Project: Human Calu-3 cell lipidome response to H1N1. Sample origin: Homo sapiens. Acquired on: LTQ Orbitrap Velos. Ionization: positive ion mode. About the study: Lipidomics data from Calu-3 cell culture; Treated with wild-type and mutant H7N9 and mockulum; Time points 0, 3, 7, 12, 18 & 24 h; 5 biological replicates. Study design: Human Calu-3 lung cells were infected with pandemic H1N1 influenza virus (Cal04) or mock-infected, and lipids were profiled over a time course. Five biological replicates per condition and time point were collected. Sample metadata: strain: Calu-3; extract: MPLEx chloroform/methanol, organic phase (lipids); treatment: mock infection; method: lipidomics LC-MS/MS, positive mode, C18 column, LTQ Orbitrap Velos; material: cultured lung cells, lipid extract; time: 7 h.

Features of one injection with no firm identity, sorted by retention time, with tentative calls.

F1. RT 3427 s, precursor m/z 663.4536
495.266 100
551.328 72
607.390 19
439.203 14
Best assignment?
Likely Tris(2,4-di-tert-butylphenyl)phosphate, CC(C)(C)c1ccc(OP(=O)(Oc2ccc(C(C)(C)C)cc2C(C)(C)C)Oc2ccc(C(C)(C)C)cc2C(C)(C)C)c(C(C)(C)C)c1 (C42H63O4P, [M+H]+). Class: Organic phosphoric acids and derivatives. Estimated probability 0.80.
Structure candidates for C42H63O4P [M+H]+, most likely first: Tris(2,4-di-tert-butylphenyl)phosphate, CC(C)(C)c1ccc(OP(=O)(Oc2ccc(C(C)(C)C)cc2C(C)(C)C)Oc2ccc(C(C)(C)C)cc2C(C)(C)C)c(C(C)(C)C)c1, p=80% | tris(3,5-ditert-butylphenyl) phosphate, CC(C)(C)c1cc(OP(=O)(Oc2cc(C(C)(C)C)cc(C(C)(C)C)c2)Oc2cc(C(C)(C)C)cc(C(C)(C)C)c2)cc(C(C)(C)C)c1, p=4% | something else, p=16%
Peak assignments: 607.390 C38H56O4P+ (loss of C4H8) | 551.328 C34H48O4P+ | 495.266 C30H40O4P+ | 439.203 C26H32O4P+

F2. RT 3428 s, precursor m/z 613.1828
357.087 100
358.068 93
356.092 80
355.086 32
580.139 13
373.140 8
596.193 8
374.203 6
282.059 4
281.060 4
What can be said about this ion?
Candidate ion formulas, none certain: C33H29N2O10+ (score 0.12, explains 79%). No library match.

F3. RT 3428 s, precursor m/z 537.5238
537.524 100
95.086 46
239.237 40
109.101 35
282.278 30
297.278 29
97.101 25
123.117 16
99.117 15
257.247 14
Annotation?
Fragments with one fitting formula: 123.117 C9H15+, 109.101 C8H13+, 99.117 C7H15+, 97.101 C7H13+, 95.086 C7H11+. No confident formula. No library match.

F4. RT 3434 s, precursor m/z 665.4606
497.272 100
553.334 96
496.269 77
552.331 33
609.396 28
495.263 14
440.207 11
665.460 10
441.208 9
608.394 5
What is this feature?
Ion formula probably C42H64O4P+. The selected precursor is its M+2 isotope peak.

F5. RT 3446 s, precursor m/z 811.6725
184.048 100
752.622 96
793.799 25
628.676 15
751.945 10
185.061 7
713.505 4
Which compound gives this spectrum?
Ion formula probably C47H92N2O6P+. A better scan would help confirm this.

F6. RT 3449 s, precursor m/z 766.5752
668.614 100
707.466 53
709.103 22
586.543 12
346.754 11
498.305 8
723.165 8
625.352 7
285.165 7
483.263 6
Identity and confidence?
Ion formula probably C44H81NO7P+.

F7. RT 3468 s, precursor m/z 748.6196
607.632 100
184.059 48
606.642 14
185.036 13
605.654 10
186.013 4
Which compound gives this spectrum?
Ion formula probably C42H87NO7P+. A better scan would help confirm this. Estimated probability 0.69.
Peak assignments: 185.036 C8H10O3P+

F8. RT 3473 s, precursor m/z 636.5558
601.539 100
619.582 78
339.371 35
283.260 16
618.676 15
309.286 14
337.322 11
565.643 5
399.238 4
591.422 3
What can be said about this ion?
Ion formula probably C39H74NO5+. A better scan would help confirm this.

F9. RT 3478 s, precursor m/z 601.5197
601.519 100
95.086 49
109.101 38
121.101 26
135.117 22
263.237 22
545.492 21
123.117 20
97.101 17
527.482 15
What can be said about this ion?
Likely formula C39H70O5 ([M+H-H2O]+, ion C39H69O4+). Estimated probability 0.85.
Peak assignments: 601.519 C39H69O4+ (precursor) | 545.492 C36H65O3+ (loss of C3H4O) | 527.482 C36H63O2+ (loss of C3H6O2) | 263.237 C18H31O+ | 135.117 C10H15+ | 123.117 C9H15+ | 121.101 C9H13+ | 109.101 C8H13+ | 97.101 C7H13+ | 95.086 C7H11+

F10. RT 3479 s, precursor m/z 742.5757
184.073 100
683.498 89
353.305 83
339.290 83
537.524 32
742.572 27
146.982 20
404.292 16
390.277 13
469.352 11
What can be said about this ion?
Ion formula probably C42H81NO7P+.
Peak assignments: 742.572 C42H81NO7P+ (precursor) | 683.498 C39H72O7P+ (loss of C3H9N) | 537.524 C35H69O3+ | 404.292 C21H43NO4P+ | 390.277 C20H41NO4P+ | 353.305 C22H41O3+ | 339.290 C21H39O3+ | 184.073 C5H15NO4P+

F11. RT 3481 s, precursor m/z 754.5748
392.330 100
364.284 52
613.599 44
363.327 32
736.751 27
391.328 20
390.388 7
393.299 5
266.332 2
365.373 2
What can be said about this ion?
Ion formula probably C43H81NO7P+. Estimated probability 0.74.
Peak assignments: 393.299 C24H41O4+ | 364.284 C22H38NO3+ | 363.327 C24H43O2+

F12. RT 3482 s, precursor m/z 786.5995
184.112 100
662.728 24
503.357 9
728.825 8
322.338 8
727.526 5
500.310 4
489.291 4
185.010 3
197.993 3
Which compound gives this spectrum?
Ion formula probably C44H85NO8P+. A better scan would help confirm this. Estimated probability 0.67.
Peak assignments: 727.526 C41H76O8P+ (loss of C3H9N) | 184.112 C13H14N+

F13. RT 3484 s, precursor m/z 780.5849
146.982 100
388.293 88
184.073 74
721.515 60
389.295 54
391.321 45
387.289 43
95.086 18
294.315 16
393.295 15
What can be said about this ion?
Fragments with one fitting formula: 95.086 C7H11+. No confident formula. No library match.

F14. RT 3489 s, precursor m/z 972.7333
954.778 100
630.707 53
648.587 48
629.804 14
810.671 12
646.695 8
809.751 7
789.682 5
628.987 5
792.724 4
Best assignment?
Ion formula probably C54H102NO13+. A better scan would help confirm this. Much of the strong signal is not assigned to this ion.

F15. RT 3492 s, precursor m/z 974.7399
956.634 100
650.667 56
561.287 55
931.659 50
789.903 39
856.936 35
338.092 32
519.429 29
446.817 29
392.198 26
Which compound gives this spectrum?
Ion formula probably C54H102NO13+. The selected precursor is its M+2 isotope peak.
